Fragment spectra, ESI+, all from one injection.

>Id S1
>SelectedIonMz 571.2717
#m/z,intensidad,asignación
185.0561,11.9,
187.1073,100.0,C8H15N2O3+
188.1093,9.3,
240.0993,10.7,
244.1315,4.1,
258.1082,14.1,C10H16N3O5+
268.0926,60.0,C11H14N3O5+
269.0962,5.0,
286.1029,31.7,C11H16N3O6+
287.1049,5.4,
339.1656,6.8,
367.1608,11.1,
$$$$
Likely formula C24H38N6O10 ([M+H]+, ion C24H39N6O10+). It comes off at 125 s.

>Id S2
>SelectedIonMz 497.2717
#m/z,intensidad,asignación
127.0861,16.8,C6H11N2O+
133.0600,4.2,C4H9N2O3+
155.0818,36.2,C7H11N2O2+
213.0871,15.5,
230.1137,100.0,C9H16N3O4+
231.1184,9.2,
$$$$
Tentatively CCC(C)C(NC(=O)C1CCCN1C(=O)CN)C(=O)N1CCCC1C(=O)NC(CC(N)=O)C(=O)O or a related isomer (C22H36N6O7, [M+H]+). Class: Polypeptides. It comes off at 129 s.
Possible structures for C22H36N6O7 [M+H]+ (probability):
  30% CCC(C)C(NC(=O)C1CCCN1C(=O)CN)C(=O)N1CCCC1C(=O)NC(CC(N)=O)C(=O)O
  10% CC(C)CC(NC(=O)C1CCCN1C(=O)CN)C(=O)N1CCCC1C(=O)NC(CC(N)=O)C(=O)O (in silico)
  60% other

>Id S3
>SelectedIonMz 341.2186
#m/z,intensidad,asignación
110.0696,27.7,
120.0832,10.4,
124.0338,8.1,
126.0631,7.6,
129.0818,8.7,
129.1016,39.1,C6H13N2O+
130.0880,9.6,
147.1110,61.6,
153.0646,10.7,C7H9N2O2+
169.1267,7.4,
175.1000,8.1,
183.1133,7.7,C9H15N2O2+
189.0969,7.6,C6H13N4O3+
197.1254,7.6,C5H17N4O4+
201.1233,9.4,C9H17N2O3+
215.1419,8.1,
226.1527,17.7,
227.1063,11.7,
244.1670,100.0,
245.1658,21.9,C15H21N2O+ (loss of CH8N2O3)
253.0895,11.1,
263.0992,11.1,
281.0842,7.4,
298.0500,8.1,
299.0914,9.2,
323.1295,9.0,
339.0566,8.7,
341.2207,19.8,
$$$$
Likely formula C16H28N4O4 ([M+H]+, ion C16H29N4O4+). A better scan would help confirm this. It comes off at 130 s.
Possible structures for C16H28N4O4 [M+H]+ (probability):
  14% prolylprolyllysine, NCCCCC(NC(=O)C1CCCN1C(=O)C1CCCN1)C(=O)O
  86% other

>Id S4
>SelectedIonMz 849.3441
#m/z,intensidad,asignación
203.1032,18.7,
229.1545,18.3,C11H21N2O3+
231.0981,43.2,
242.1497,29.8,C11H20N3O3+
244.0920,24.5,
245.0774,74.8,
262.1038,62.8,
328.1139,8.9,
346.1249,57.1,
347.1273,8.9,
358.1621,42.0,
359.1659,10.0,
374.1217,9.9,
375.1873,36.2,
447.1720,21.5,
457.1580,22.7,
475.1671,100.0,
476.1703,20.3,
486.2216,9.2,
560.2563,27.1,
570.2418,24.1,
588.2514,59.5,
589.2520,15.0,
605.2767,9.5,
698.2991,12.2,
716.3086,35.7,
717.3121,12.5,
849.3453,99.4,precursor
$$$$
Ion formula probably C33H53N8O18+. It comes off at 120 s.

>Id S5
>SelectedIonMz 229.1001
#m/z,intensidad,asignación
125.0704,39.6,C6H9N2O+
153.1006,9.2,
181.0967,100.0,C9H13N2O2+ (loss of CH4S)
182.0998,14.6,
$$$$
Tentatively cyclo(methionylpropyl), CSCCC1NC(=O)C2CCCN2C1=O or a related isomer (C10H16N2O2S, [M+H]+). It comes off at 151 s.
Possible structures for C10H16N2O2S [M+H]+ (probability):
  60% cyclo(methionylpropyl), CSCCC1NC(=O)C2CCCN2C1=O
  40% other

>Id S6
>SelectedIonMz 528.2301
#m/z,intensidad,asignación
201.1228,5.0,C9H17N2O3+
203.1029,100.0,C8H15N2O4+
204.1062,10.4,
215.1393,14.0,C10H19N2O3+
298.1381,4.6,C13H20N3O5+
$$$$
Ion formula probably C22H34N5O10+. It comes off at 148 s.

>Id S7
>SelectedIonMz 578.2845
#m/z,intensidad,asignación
120.0479,6.0,C4H10NOS+
130.0857,5.6,C6H12NO2+
148.0423,4.4,C5H10NO2S+
167.0809,7.1,C8H11N2O2+
175.1077,10.9,C7H15N2O3+
181.0963,7.9,C9H13N2O2+
185.0919,27.7,C8H13N2O3+
203.1024,13.6,C8H15N2O4+
217.0992,4.5,
224.1029,4.4,C10H14N3O3+
229.1546,100.0,C11H21N2O3+
230.1580,12.5,
245.0954,7.7,
249.0895,4.8,
259.0740,15.5,
267.1342,9.4,C13H19N2O4+
268.1301,17.5,
286.1416,5.6,
288.1009,5.3,
312.1917,22.4,C15H26N3O4+
332.1278,21.7,C13H22N3O5S+
350.1384,18.2,C13H24N3O6S+
358.1795,9.3,
376.1895,27.9,C16H30N3O5S+
377.1921,5.5,
514.2880,18.4,
515.2909,5.7,
578.2866,4.6,precursor
$$$$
Likely formula C24H43N5O9S ([M+H]+, ion C24H44N5O9S+). It comes off at 138 s.

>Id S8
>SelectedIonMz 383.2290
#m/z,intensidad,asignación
84.0446,7.8,C4H6NO+
101.0709,15.4,C4H9N2O+
110.0712,100.0,C5H8N3+
155.0920,54.9,C6H11N4O+
166.0614,8.4,C7H8N3O2+
181.0961,7.6,C9H13N2O2+
183.1488,13.2,C10H19N2O+
199.1075,10.0,C9H15N2O3+
207.1233,20.6,
208.1092,9.0,
209.0912,7.0,C10H13N2O3+
217.1184,22.5,C9H17N2O4+
219.1084,7.9,C7H15N4O4+
229.1548,15.2,C11H21N2O3+
235.1192,37.7,C11H15N4O2+
237.1270,17.9,
248.1145,7.1,
249.0983,31.1,
259.1358,39.6,
266.1245,79.3,
267.1275,10.6,
296.1604,7.6,C14H22N3O4+ (loss of C4H9NO)
300.1462,7.9,
315.1532,15.7,
328.1416,7.3,
345.1669,11.7,
346.1537,7.9,
363.1788,37.9,
$$$$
Likely formula C18H30N4O5 ([M+H]+, ion C18H31N4O5+). Class: Polypeptides. A better scan would help confirm this. It comes off at 143 s.
Possible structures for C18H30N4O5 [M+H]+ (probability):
  5% CC(C)CC(NC(=O)C1CCCN1C(=O)CNC(=O)C1CCCN1)C(=O)O (in silico)
  5% CCC(C)C(NC(=O)C1CCCN1C(=O)CNC(=O)C1CCCN1)C(=O)O (in silico)
  90% other

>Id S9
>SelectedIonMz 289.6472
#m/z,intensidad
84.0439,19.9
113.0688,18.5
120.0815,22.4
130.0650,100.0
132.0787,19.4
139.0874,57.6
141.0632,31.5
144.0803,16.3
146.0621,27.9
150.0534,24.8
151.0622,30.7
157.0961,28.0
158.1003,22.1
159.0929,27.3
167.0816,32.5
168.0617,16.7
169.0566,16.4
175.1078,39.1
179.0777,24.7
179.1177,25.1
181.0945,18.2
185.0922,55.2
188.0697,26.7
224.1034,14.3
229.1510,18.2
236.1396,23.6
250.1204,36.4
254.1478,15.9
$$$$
No annotation. It comes off at 139 s.

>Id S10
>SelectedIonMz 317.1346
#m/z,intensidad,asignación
84.0464,28.3,
86.0960,20.5,C5H12N+
96.0457,18.6,
102.0531,39.4,
102.0894,50.5,
103.0571,10.5,
104.0477,11.7,
111.0818,9.2,
120.0776,18.4,
123.1145,8.9,
128.1106,8.6,
130.0492,69.1,C5H8NO3+
130.0864,11.3,C6H12NO2+
132.1010,42.5,C6H14NO2+
141.0629,16.0,
142.0853,100.0,C7H12NO2+
143.0945,10.5,
143.1155,44.2,
147.1207,9.7,
148.0603,49.3,C5H10NO4+
149.0592,22.3,C9H9O2+
169.0555,21.0,
171.0799,10.3,C12H11O+
173.1281,20.1,C8H17N2O2+
175.0843,9.8,
183.1537,16.0,
189.1232,8.6,C8H17N2O3+
221.0703,8.5,
$$$$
Likely formula C13H20N2O7 ([M+H]+, ion C13H21N2O7+). Class: Carboxylic acids and derivatives. A better scan would help confirm this. It comes off at 150 s.

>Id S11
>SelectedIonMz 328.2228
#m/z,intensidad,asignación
86.0961,46.2,C5H12N+
87.0997,6.6,
116.0699,100.0,C5H10NO2+
185.1649,70.3,C10H21N2O+
186.1680,7.3,
213.1593,5.2,C11H21N2O2+
229.1541,10.2,C11H21N2O3+ (loss of C5H9NO)
$$$$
Tentatively Ile-Val-Pro, CCC(C)C(N)C(=O)NC(C(=O)N1CCCC1C(=O)O)C(C)C or a related isomer (C16H29N3O4, [M+H]+). Class: Carboxylic acids and derivatives. It comes off at 125 s.
Possible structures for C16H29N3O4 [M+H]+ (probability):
  29% Val-Leu-Pro, CC(C)CC(NC(=O)C(N)C(C)C)C(=O)N1CCCC1C(=O)O
  14% Val-Ile-Pro, CCC(C)C(NC(=O)C(N)C(C)C)C(=O)N1CCCC1C(=O)O
  6% Ile-Val-Pro, CCC(C)C(N)C(=O)NC(C(=O)N1CCCC1C(=O)O)C(C)C
  5% Leu-Val-Pro, CC(C)CC(N)C(=O)NC(C(=O)N1CCCC1C(=O)O)C(C)C
  46% other

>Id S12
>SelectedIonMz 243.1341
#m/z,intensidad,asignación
83.9999,5.0,
84.0442,100.0,C4H6NO+
84.0816,6.1,C5H10N+
86.0641,5.5,
86.0964,80.9,C5H12N+
87.1035,5.7,
96.0478,6.7,
99.0178,5.5,C3H3N2O2+
102.0530,5.3,
109.1020,5.6,C8H13+
123.1186,5.3,
126.0475,5.4,
129.0629,27.8,
130.0673,14.3,
132.0974,4.7,
141.1041,9.2,
148.0390,6.0,C8H6NO2+ (loss of C3H13NO2)
152.1041,8.2,
154.0176,5.6,
154.0708,10.8,
158.0535,4.8,
168.1031,5.0,C9H14NO2+ (loss of C2H5NO2)
169.1335,15.9,C9H17N2O+ (loss of C2H2O3)
197.1290,68.9,C10H17N2O2+ (loss of CH2O2)
198.1303,15.5,
199.0923,4.8,
199.1380,8.8,
222.0698,5.0,
$$$$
Likely formula C11H18N2O4 ([M+H]+, ion C11H19N2O4+). Class: Carboxylic acids and derivatives. It comes off at 130 s.
Possible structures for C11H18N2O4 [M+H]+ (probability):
  10% Pyroglutamylleucine, CC(C)CC(NC(=O)C1CCC(=O)N1)C(=O)O
  3% 2-[(5-oxopyrrolidine-2-carbonyl)amino]hexanoic acid, CCCCC(NC(=O)C1CCC(=O)N1)C(=O)O
  87% other

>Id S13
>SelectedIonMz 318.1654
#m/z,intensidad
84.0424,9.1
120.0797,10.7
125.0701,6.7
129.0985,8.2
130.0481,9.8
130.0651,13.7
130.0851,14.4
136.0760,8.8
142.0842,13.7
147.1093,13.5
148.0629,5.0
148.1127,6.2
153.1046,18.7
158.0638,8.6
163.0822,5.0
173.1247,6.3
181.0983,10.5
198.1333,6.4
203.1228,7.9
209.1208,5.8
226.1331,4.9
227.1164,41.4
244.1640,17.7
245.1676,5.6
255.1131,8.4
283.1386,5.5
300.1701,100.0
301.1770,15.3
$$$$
Ion formula probably C13H24N3O6+. A better scan would help confirm this. Some main peaks are unassigned, so the spectrum may be mixed. It comes off at 116 s.

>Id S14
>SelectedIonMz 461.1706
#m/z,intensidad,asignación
84.0434,10.3,C4H6NO+
102.0537,18.4,
122.0577,4.4,
129.0654,4.0,C5H9N2O2+
130.0505,9.5,C5H8NO3+
139.0876,6.1,C7H11N2O+
147.0749,16.0,C5H11N2O3+
155.0800,9.3,C7H11N2O2+
167.0815,100.0,C8H11N2O2+
168.0843,14.2,
183.1475,4.0,C10H19N2O+
187.1416,4.4,
195.0780,7.1,C6H15N2O3S+
201.0872,47.1,C8H13N2O4+
202.0893,4.4,
215.0850,14.2,
217.0809,4.3,
241.0840,6.0,
243.0802,8.6,
258.1110,4.2,
$$$$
Ion formula probably C18H29N4O8S+. It comes off at 141 s.

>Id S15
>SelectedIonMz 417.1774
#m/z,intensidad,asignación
97.0748,5.6,C5H9N2+
110.0725,4.7,
125.0712,36.8,C6H9N2O+
130.0629,9.9,
130.0848,5.0,
131.0646,4.6,
132.0808,21.7,C9H10N+
133.0584,5.1,
144.0815,24.1,C10H10N+
156.0802,6.7,C11H10N+
159.0915,100.0,C10H11N2+
160.0885,17.8,
170.0619,17.6,
181.0624,6.3,
187.0885,7.5,
189.1261,5.4,
197.1264,10.3,
201.1228,13.0,C9H17N2O3+
205.1112,4.9,
207.1349,5.3,C8H19N2O4+
215.0997,5.6,C4H15N4O6+
229.1517,7.9,
243.1429,4.9,C10H19N4O3+
256.1446,52.1,C15H18N3O+
284.1436,6.2,
303.0985,67.7,C15H15N2O5+
304.1018,13.9,
320.1242,20.2,C15H18N3O5+ (loss of C5H7NO)
$$$$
[M+H]+ of C20H24N4O6; probably O=C(O)CC(NC(=O)C(Cc1c[nH]c2ccccc12)NC(=O)C1CCCN1)C(=O)O or a near isomer. It comes off at 124 s.
Possible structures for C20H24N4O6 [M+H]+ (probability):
  72% O=C(O)CC(NC(=O)C(Cc1c[nH]c2ccccc12)NC(=O)C1CCCN1)C(=O)O
  28% other

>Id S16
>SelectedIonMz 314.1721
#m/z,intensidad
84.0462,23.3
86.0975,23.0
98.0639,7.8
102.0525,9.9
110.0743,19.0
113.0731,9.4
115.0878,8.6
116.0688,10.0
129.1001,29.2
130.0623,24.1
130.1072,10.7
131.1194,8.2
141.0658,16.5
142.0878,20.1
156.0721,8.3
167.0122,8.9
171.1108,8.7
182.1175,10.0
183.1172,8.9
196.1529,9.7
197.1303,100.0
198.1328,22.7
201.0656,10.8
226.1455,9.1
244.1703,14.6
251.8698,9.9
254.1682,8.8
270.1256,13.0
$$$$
Ion formula probably C19H24NO3+. This spectrum alone may not be enough to confirm it. Some main peaks are unassigned, so the spectrum may be mixed. It comes off at 142 s.

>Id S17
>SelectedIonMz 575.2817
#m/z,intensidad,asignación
120.0804,5.6,C8H10N+
130.0868,5.0,C6H12NO2+
167.0812,5.9,C8H11N2O2+
175.1078,9.1,C7H15N2O3+
181.0977,5.3,C9H13N2O2+
185.0919,23.1,C8H13N2O3+
203.1032,12.3,
214.0526,4.7,
217.1334,13.6,C13H17N2O+
226.1195,8.6,C10H16N3O3+
229.1548,100.0,C11H21N2O3+
245.0954,7.6,C18H13O+
245.1271,7.4,C14H17N2O2+
259.0746,18.2,
267.1339,8.4,
268.1281,12.8,C12H18N3O4+
286.1410,5.9,
288.1003,7.3,C19H14NO2+
312.1916,21.7,C15H26N3O4+
331.1611,11.4,C13H23N4O6+
332.1277,23.9,
350.1382,23.4,C21H20NO4+
358.1793,11.0,C24H24NO2+
376.1908,32.5,C24H26NO3+
428.2141,21.8,
429.2176,4.8,
514.2873,23.2,
575.2831,6.1,precursor
$$$$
Tentatively NC(=O)CCC(NC(=O)C1CCCN1C(=O)C1CCCN1C(=O)C(N)Cc1ccccc1)C(=O)NC(CO)C(=O)O or a related isomer (C27H38N6O8, [M+H]+). Class: Polypeptides. It comes off at 139 s.
Possible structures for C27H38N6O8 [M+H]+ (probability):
  54% NC(=O)CCC(NC(=O)C1CCCN1C(=O)C1CCCN1C(=O)C(N)Cc1ccccc1)C(=O)NC(CO)C(=O)O
  46% other

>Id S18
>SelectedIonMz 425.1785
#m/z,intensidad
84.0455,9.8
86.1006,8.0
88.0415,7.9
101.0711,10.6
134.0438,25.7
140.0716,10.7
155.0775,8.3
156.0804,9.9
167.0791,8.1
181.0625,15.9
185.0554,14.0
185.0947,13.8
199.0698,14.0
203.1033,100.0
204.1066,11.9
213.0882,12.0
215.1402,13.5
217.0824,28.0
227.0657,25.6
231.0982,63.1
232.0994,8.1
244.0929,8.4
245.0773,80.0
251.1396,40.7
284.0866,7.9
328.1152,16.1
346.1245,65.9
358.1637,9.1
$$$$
Precursor loses C12H20O10 to 101.0711. By mass alone: 156.0804 C11H10N+, 140.0716 C7H10NO2+, 101.0711 C4H9N2O+, 84.0455 C4H6NO+. It comes off at 122 s.

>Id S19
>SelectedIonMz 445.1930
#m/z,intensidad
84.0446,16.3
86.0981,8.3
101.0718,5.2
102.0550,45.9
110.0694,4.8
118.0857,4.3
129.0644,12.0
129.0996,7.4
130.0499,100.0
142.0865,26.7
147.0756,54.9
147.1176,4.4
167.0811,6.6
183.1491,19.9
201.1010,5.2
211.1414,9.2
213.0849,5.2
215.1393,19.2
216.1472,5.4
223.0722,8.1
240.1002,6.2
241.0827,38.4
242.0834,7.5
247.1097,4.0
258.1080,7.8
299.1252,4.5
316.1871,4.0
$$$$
By mass alone: 147.0756 C5H11N2O3+, 130.0499 C5H8NO3+, 102.0550 C4H8NO2+, 101.0718 C4H9N2O+, 84.0446 C4H6NO+. It comes off at 145 s.

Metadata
Species: Staphylococcus aureus
Acquired on: impact
Medium: CA-MHB
Time: 4.0 h
Strain: TCH1516
Method: positive polarity, MS2
Project: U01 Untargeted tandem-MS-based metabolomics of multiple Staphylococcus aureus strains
